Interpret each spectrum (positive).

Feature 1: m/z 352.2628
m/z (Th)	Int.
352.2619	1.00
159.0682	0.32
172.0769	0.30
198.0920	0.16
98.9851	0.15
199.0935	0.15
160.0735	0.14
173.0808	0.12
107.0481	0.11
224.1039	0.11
Tentative formulas, best first: C24H34NO+ (52% of fragment height). The first would be C24H33NO as [M+H]+. If C24H34NO+: fragments: 198.0920 C13H12NO+, 172.0769 C11H10NO+, 107.0481 C7H7O+. Retention 450 s.

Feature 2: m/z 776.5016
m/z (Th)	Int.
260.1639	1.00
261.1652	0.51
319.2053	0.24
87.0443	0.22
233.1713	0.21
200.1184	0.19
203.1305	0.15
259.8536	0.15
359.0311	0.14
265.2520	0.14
Fragments with one fitting formula: 87.0443 C4H7O2+. Retention 623 s.

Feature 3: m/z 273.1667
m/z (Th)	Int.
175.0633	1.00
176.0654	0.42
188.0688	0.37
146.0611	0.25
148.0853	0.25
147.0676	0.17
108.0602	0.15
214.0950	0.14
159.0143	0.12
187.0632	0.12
Not annotated. Retention 651 s.

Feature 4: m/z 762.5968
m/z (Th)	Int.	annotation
184.0731	1.00	C5H15NO4P+
185.0741	0.16
107.9674	0.11
124.9989	0.08	C2H6O4P+
169.2022	0.08
548.6234	0.08
381.4159	0.07
372.1439	0.07
477.0104	0.07
146.9809	0.06
Likely the lipid PC 34:0 (C42H84NO8P, [M+H]+). Retention 533 s.

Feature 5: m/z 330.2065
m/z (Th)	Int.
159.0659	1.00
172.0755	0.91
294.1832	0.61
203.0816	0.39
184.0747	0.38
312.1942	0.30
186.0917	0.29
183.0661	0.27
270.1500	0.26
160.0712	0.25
Losses from the precursor: H2O to 312.1942. Retention 250 s.

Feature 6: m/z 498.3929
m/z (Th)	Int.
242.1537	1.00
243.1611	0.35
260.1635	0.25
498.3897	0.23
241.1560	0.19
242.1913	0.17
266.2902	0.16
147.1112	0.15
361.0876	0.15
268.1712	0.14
Ion formula probably C32H52NO3+. Retention 601 s.

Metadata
Species named by the depositors: Homo sapiens
Acquired on: maXis
Preparation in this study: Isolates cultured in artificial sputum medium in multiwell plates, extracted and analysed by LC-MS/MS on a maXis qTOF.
Sample metadata: material: culture; medium: artificial sputum medium
Study: CF Strains ASM Media
MassIVE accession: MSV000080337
